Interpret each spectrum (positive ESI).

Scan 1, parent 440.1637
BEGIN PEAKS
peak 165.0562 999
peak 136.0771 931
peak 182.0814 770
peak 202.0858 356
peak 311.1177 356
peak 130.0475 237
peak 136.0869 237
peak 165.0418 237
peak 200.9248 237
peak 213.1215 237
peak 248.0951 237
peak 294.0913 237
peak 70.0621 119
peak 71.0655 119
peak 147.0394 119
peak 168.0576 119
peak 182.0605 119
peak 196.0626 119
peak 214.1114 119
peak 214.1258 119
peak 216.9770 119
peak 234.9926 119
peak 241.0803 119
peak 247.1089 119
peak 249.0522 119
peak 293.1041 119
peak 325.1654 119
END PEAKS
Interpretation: Ion C19H26N3O9+, likely [M+H]+ of C19H25N3O9; structure open. Observed at 7.4 min.
Chance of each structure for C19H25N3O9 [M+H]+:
- 0.09 NC(CCC(=O)NC(CCC(=O)O)C(=O)NC(Cc1ccc(O)cc1)C(=O)O)C(=O)O (in silico)
- 0.07 Glu-Glu-Tyr, NC(CCC(=O)O)C(=O)NC(CCC(=O)O)C(=O)NC(Cc1ccc(O)cc1)C(=O)O
- 0.07 NC(CCC(=O)NC(CCC(=O)NC(Cc1ccc(O)cc1)C(=O)O)C(=O)O)C(=O)O (in silico)
- 0.77 none of these
Annotated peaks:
- 325.1654 = C17H25O6+
- 294.0913 = C9H16N3O8+
- 247.1089 = C13H15N2O3+
- 241.0803 = C10H13N2O5+
- 213.1215 = C10H17N2O3+
- 202.0858 = C12H12NO2+
- 182.0814 = C9H12NO3+
- 182.0605 = C12H8NO+
- 147.0394 = C4H7N2O4+
- 136.0869 = C7H10N3+

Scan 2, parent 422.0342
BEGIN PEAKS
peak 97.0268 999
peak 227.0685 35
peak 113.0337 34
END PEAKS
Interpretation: [M+NH4]+ of C9H14N2O12P2, probably Uridine 5'-diphosphate, O=c1ccn(C2OC(COP(=O)(O)OP(=O)(O)O)C(O)C2O)c(=O)[nH]1. Observed at 7.3 min.
Chance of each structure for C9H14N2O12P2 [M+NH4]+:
- 0.88 Uridine 5'-diphosphate, O=c1ccn(C2OC(COP(=O)(O)OP(=O)(O)O)C(O)C2O)c(=O)[nH]1
- 0.12 none of these

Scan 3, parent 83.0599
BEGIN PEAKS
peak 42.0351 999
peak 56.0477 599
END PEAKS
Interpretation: Composition C4H7N2+; not identified further. Observed at 7.4 min.
Annotated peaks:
- 42.0351 = C2H4N+

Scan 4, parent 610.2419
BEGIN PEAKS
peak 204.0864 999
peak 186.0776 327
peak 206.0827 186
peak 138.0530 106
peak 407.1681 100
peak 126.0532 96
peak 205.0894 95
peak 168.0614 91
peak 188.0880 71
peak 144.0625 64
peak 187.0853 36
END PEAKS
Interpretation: Best ion formula, uncertain: C24H40N3O15+. Class: Organooxygen compounds. The spectrum may be mixed. Observed at 7.4 min.
Chance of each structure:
- 0.28 CC(=O)NC1C(OC2C(CO)OC(OC3C4COC(O4)C(NC(C)=O)C3O)C(NC(C)=O)C2O)OC(CO)C(O)C1O as [M+H]+
- 0.11 CC(=O)NC1C2OCC3OC(OCC4OC(OCC(O2)C(O)C1O)C(NC(C)=O)C(O)C4O)C(NC(C)=O)C(O)C3O as [M+H]+
- 0.03 Triacetylchitotriose, CC(=O)NC1C(O)OC(CO)C(OC2OC(CO)C(OC3OC(CO)C(O)C(O)C3NC(C)=O)C(O)C2NC(C)=O)C1O as [M+H-H2O]+
- 0.58 none of these
Annotated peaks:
- 206.0827 = C11H12NO3+
- 204.0864 = C8H14NO5+
- 168.0614 = C3H10N3O5+

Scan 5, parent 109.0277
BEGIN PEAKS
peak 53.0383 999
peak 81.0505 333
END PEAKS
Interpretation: Composition C6H5O2+; not identified further. This scan alone may not settle the call. Observed at 7.3 min.
Annotated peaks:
- 53.0383 = C4H5+

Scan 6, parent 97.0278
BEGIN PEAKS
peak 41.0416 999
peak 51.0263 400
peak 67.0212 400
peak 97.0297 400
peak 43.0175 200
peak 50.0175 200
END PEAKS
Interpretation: Best ion formula, uncertain: C5H5O2+. Observed at 7.3 min.

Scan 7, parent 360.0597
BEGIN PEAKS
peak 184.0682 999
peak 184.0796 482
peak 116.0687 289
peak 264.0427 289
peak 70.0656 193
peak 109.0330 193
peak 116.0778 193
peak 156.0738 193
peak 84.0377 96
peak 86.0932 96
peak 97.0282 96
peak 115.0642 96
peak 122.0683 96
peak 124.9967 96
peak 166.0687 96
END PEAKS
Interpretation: Fragments with one fitting formula: 70.0656 C4H8N+. Possible markers: 70.0656 (proline immonium). No formula scored well. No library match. Observed at 7.4 min.

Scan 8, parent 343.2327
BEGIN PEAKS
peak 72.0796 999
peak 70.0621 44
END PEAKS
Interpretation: Best ion formula, uncertain: C16H31N4O4+. This spectrum alone may not be enough to confirm it. Observed at 7.4 min.
Chance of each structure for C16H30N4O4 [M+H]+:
- 0.42 Lys-Val-Pro, CC(C)C(NC(=O)C(N)CCCCN)C(=O)N1CCCC1C(=O)O
- 0.58 none of these
Annotated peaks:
- 72.0796 = C4H10N+

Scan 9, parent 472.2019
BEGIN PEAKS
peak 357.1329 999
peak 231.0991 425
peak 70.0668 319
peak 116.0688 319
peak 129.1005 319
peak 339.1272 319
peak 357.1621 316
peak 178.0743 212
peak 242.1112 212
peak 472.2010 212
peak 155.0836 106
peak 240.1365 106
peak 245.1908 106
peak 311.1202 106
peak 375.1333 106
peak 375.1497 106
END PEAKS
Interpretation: Best ion formula, uncertain: C19H30N5O9+. This spectrum alone may not be enough to confirm it. Observed at 7.4 min.
Annotated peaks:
- 472.2010 = precursor
- 375.1497 = C14H23N4O8+
- 311.1202 = C9H19N4O8+
- 231.0991 = C9H15N2O5+

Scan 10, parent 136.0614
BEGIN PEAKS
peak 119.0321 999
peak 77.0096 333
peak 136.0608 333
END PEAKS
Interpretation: Composition C5H6N5+; not identified further. This scan alone may not settle the call. Observed at 7.4 min.

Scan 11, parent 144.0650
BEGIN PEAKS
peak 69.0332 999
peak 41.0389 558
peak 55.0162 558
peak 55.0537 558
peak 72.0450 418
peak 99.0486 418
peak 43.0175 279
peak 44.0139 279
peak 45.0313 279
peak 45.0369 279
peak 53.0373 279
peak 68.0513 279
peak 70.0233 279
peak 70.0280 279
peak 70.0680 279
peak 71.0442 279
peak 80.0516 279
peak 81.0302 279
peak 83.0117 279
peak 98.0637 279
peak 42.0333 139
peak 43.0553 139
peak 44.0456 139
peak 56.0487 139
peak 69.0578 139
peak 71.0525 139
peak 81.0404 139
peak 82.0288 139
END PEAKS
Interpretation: Composition C6H10NO3+; not identified further. This scan alone may not settle the call. Observed at 7.3 min.

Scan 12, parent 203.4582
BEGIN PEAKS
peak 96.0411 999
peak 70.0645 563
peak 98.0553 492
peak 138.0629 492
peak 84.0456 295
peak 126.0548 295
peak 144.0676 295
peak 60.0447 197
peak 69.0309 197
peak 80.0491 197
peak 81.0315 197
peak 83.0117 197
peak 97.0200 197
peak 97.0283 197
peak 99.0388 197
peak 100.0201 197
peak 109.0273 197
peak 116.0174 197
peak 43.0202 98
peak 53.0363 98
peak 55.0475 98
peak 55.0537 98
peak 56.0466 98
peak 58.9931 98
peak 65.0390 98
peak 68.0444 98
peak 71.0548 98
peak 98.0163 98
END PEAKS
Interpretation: No formula scored well. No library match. Observed at 7.4 min.

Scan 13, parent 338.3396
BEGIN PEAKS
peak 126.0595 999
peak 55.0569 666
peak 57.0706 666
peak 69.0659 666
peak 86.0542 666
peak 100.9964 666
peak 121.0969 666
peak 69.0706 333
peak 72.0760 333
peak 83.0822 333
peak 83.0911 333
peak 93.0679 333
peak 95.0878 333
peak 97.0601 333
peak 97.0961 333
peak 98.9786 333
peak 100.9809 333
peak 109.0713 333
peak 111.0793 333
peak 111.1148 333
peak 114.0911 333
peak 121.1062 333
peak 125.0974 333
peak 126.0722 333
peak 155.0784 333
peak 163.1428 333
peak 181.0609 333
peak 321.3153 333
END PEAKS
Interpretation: Best ion formula, uncertain: C22H44NO+. This spectrum alone may not be enough to confirm it. Some main peaks are unassigned, so the spectrum may be mixed. Observed at 7.3 min.

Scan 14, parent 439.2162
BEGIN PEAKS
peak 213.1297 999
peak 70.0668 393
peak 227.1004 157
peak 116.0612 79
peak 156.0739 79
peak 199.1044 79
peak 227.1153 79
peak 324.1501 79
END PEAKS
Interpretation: Best ion formula, uncertain: C20H31N4O7+. This scan alone may not settle the call. Some main peaks are unassigned, so the spectrum may be mixed. Observed at 7.4 min.

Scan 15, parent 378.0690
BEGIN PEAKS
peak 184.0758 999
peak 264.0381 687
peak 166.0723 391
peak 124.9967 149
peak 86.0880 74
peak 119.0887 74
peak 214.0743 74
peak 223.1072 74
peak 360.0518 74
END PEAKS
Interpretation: Tentative formulas, best first: C12H17N3O9P+ 0.79. The first would be C12H16N3O9P as [M+H]+. If C12H17N3O9P+: fragment formulas: 264.0381 C7H11N3O6P+, 223.1072 C11H15N2O3+, 184.0758 C12H10NO+, 124.9967 C4HN2O3+. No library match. Observed at 7.4 min.

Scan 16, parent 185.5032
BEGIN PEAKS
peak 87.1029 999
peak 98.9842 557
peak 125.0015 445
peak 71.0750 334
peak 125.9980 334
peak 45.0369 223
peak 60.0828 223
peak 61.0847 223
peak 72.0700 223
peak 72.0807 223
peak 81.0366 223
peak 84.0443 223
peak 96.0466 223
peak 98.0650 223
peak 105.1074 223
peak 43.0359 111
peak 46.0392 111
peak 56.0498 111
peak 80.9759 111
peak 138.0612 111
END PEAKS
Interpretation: No formula scored well. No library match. The spectrum may be mixed. Observed at 7.4 min.

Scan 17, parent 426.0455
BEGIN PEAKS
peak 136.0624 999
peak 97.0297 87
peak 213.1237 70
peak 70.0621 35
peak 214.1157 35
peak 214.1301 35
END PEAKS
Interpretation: Ion C11H17N5O9PS+, likely [M+H]+ of C11H16N5O9PS; structure open. Observed at 7.4 min.
Chance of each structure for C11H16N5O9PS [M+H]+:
- 0.19 CS(=O)(=O)OP(=O)(O)OCC1OC(n2cnc3c(N)ncnc32)C(O)C1O (in silico)
- 0.04 Nc1ncnc2c1ncn2C1OC(COP(=O)(O)CS(=O)(=O)O)C(O)C1O
- 0.77 none of these
Annotated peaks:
- 213.1237 = C10H17N2O3+
- 97.0297 = C5H5O2+

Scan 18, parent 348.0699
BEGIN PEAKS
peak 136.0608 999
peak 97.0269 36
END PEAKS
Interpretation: [M+H]+ of C10H14N5O7P; a weak lead is adenosine 5'-monophosphate, Nc1ncnc2c1ncn2C1OC(COP(=O)(O)O)C(O)C1O or something close to it. Observed at 7.4 min.
Chance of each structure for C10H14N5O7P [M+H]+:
- 0.48 adenosine 5'-monophosphate, Nc1ncnc2c1ncn2C1OC(COP(=O)(O)O)C(O)C1O
- 0.52 none of these

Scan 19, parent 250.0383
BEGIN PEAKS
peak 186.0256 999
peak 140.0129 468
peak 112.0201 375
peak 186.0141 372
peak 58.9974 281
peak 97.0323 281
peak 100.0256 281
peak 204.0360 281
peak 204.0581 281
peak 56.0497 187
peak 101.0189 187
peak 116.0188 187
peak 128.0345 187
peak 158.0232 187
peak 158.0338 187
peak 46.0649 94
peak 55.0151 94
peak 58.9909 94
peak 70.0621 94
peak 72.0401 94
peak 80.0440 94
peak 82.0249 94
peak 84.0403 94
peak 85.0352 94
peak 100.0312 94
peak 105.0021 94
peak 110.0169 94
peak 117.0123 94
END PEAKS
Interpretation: Best ion formula, uncertain: C8H12NO6S+. Some main peaks are unassigned, so the spectrum may be mixed. Observed at 7.4 min.

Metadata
Organism or sample type: Homo sapiens
Instrument: ABI Sciex 6600 TripleTOF
Strain: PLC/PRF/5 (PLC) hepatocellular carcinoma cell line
Material: Cultured cells
Genotype: wild type
Run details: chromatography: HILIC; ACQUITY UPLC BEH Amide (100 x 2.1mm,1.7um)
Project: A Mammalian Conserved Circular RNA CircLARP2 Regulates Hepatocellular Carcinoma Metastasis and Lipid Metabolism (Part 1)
